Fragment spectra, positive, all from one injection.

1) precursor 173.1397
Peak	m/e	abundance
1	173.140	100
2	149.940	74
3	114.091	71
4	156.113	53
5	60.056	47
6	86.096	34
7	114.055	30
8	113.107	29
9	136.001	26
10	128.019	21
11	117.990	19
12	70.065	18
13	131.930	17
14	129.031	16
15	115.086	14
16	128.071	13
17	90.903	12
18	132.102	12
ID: Ion C7H17N4O+, likely [M+H]+ of C7H16N4O; structure open. Retention time: 0.3 min.

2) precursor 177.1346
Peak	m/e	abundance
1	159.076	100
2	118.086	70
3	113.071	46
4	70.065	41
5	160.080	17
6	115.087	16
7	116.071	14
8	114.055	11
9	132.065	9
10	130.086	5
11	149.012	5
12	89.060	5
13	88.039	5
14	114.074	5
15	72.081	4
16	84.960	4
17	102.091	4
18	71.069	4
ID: Tentative composition C6H17N4O2+. Another ion of the same compound would help confirm this. Retention time: 0.3 min.
Assigned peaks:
118.086 C5H12NO2+
116.071 C5H10NO2+
115.087 C5H11N2O+
113.071 C5H9N2O+
89.060 C4H9O2+
88.039 C3H6NO2+
72.081 C4H10N+
70.065 C4H8N+

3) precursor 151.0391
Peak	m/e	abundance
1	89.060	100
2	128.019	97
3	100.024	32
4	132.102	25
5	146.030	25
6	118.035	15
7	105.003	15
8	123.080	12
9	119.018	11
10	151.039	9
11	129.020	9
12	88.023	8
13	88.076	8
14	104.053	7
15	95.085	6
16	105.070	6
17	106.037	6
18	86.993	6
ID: Tentative composition C8H7O3+. Another ion of the same compound would help confirm this. Much of the strong signal is not assigned to this ion. Retention time: 0.4 min.

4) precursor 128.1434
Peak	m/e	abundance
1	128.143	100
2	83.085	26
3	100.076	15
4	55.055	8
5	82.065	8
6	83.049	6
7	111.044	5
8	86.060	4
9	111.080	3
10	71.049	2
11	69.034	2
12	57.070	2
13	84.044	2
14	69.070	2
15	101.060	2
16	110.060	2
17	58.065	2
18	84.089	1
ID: Ion formula C8H18N+; adduct and structure open. Retention time: 0.4 min.

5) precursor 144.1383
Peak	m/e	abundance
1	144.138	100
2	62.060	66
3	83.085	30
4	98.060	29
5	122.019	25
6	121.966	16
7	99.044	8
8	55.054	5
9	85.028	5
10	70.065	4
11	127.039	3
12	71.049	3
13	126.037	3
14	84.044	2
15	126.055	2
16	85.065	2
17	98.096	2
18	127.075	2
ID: Tentatively 2-(cyclohexylamino)ethanol, OCCNC1CCCCC1 (C8H17NO, [M+H]+). Retention time: 0.5 min.
Assigned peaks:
144.138 C8H18NO+ (precursor)
83.085 C6H11+
71.049 C4H7O+
70.065 C4H8N+
62.060 C2H8NO+
55.054 C4H7+
Possible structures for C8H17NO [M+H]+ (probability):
0.53 2-(cyclohexylamino)ethanol, OCCNC1CCCCC1
0.47 something else

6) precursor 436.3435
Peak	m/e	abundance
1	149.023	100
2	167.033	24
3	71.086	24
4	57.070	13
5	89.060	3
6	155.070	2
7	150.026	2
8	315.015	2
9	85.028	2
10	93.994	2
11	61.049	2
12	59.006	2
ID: Ion C26H46NO4+, likely [M+NH4]+ of C26H42O4; structure open. Class: Benzene and substituted derivatives. Retention time: 0.9 min.
Assigned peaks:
167.033 C8H7O4+
149.023 C8H5O3+
71.086 C5H11+
57.070 C4H9+
Possible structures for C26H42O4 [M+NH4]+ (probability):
0.11 Dinonyl phthalate, CCCCCCCCCOC(=O)c1ccccc1C(=O)OCCCCCCCCC
0.05 Octyl decyl phthalate, CCCCCCCCCCOC(=O)c1ccccc1C(=O)OCCCCCCCC
0.04 1-O-heptyl 2-O-undecyl benzene-1,2-dicarboxylate, CCCCCCCCCCCOC(=O)c1ccccc1C(=O)OCCCCCCC
0.03 bis(2-ethylheptyl) benzene-1,2-dicarboxylate, CCCCCC(CC)COC(=O)c1ccccc1C(=O)OCC(CC)CCCCC
0.77 something else

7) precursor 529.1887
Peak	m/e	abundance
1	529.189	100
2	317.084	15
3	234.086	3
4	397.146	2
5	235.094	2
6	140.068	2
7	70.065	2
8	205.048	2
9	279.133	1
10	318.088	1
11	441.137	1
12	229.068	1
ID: Mass differences fit C5H8O4 to 397.146. Low-mass fragments fit 70.065 C4H8N+. Retention time: 2.3 min.

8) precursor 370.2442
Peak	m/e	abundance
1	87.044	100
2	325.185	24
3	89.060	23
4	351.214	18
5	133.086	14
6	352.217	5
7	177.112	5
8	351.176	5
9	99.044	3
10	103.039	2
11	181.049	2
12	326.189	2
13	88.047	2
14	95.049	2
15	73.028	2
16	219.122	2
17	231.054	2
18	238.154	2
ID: Ion C16H36NO8+, likely [M+NH4]+ of C16H32O8; structure open. Retention time: 2.9 min.
Assigned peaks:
325.185 C14H29O8+
177.112 C8H17O4+
133.086 C6H13O3+
89.060 C4H9O2+
87.044 C4H7O2+

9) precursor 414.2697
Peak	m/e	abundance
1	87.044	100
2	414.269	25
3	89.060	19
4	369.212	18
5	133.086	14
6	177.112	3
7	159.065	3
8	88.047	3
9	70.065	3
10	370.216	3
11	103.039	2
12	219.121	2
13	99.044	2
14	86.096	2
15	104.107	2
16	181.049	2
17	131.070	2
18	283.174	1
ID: Tentative composition C18H40NO9+. Retention time: 3.1 min.
Assigned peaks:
414.269 C18H40NO9+ (precursor)
369.212 C16H33O9+
133.086 C6H13O3+
89.060 C4H9O2+
87.044 C4H7O2+
Possible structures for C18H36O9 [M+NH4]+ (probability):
0.34 C=COCCOCCOCCOCCOCCOCCOCCOCCO
0.66 something else

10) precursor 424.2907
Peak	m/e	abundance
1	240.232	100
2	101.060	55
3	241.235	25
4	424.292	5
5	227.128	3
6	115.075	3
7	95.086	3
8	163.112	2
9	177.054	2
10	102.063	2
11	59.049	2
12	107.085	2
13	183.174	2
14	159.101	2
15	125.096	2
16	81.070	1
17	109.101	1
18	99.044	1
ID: Ranked ion formulas (unconfirmed): C20H42NO8+, score 0.35. Low-mass fragments fit 101.060 C5H9O2+. Retention time: 5.1 min.

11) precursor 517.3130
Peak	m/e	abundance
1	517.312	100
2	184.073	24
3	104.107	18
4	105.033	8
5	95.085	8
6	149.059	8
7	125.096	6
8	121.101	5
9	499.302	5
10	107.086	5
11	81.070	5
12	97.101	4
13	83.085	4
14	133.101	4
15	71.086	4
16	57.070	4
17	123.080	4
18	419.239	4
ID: Mass differences fit H2O to 499.302. Low-mass fragments fit 133.101 C10H13+, 125.096 C8H13O+, 123.080 C8H11O+, 121.101 C9H13+, 107.086 C8H11+, 104.107 C5H14NO+, 97.101 C7H13+, 95.085 C7H11+, 83.085 C6H11+, 81.070 C6H9+, 71.086 C5H11+, 57.070 C4H9+. Retention time: 6.0 min.

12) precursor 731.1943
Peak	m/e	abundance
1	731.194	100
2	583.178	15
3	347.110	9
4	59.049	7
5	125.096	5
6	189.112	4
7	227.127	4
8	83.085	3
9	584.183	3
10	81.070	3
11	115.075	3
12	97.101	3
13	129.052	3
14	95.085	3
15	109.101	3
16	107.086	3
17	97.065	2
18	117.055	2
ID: Low-mass fragments fit 125.096 C8H13O+, 117.055 C5H9O3+, 115.075 C6H11O2+, 109.101 C8H13+, 107.086 C8H11+, 97.101 C7H13+, 97.065 C6H9O+, 95.085 C7H11+, 83.085 C6H11+, 81.070 C6H9+, 59.049 C3H7O+. Retention time: 6.0 min.

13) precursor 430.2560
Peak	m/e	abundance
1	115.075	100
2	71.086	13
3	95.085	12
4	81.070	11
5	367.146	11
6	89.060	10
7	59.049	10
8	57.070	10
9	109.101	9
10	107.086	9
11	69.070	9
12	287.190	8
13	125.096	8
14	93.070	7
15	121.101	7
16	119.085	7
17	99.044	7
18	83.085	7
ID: Ion C18H41NO8P+, likely [M+NH4]+ of C18H37O8P; structure open. Class: Organic phosphoric acids and derivatives. Another ion of the same compound would help confirm this. Retention time: 6.4 min.
Assigned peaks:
125.096 C8H13O+
121.101 C9H13+
119.085 C9H11+
115.075 C6H11O2+
109.101 C8H13+
107.086 C8H11+
99.044 C5H7O2+
95.085 C7H11+
93.070 C7H9+
89.060 C4H9O2+
83.085 C6H11+
81.070 C6H9+
71.086 C5H11+
69.070 C5H9+
59.049 C3H7O+
57.070 C4H9+

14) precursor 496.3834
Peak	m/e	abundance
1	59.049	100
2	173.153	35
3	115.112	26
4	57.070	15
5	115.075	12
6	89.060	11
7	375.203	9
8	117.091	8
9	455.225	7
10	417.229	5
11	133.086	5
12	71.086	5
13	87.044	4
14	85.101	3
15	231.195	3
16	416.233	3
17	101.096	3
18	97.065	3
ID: Ranked ion formulas (unconfirmed): C25H54NO8+, score 0.22. Low-mass fragments fit 173.153 C10H21O2+, 133.086 C6H13O3+, 117.091 C6H13O2+, 115.112 C7H15O+, 115.075 C6H11O2+, 89.060 C4H9O2+, 59.049 C3H7O+, 57.070 C4H9+. Retention time: 6.8 min.

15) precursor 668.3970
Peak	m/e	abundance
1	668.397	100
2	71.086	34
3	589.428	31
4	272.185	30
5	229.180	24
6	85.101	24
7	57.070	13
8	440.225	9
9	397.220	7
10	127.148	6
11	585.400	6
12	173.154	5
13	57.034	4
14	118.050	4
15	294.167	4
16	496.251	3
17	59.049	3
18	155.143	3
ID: Low-mass fragments fit 173.154 C10H21O2+, 155.143 C10H19O+, 127.148 C9H19+, 118.050 C4H8NO3+, 85.101 C6H13+, 71.086 C5H11+, 59.049 C3H7O+, 57.070 C4H9+, 57.034 C3H5O+. Retention time: 7.9 min.

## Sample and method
Source given for the study: built environment
Instrument: Q Exactive
Sample: material: concrete surface swab; extract: 50% ethanol; setting: research building; method: C18 positive ESI Q Exactive Plus; surface location: floor_lab
Project: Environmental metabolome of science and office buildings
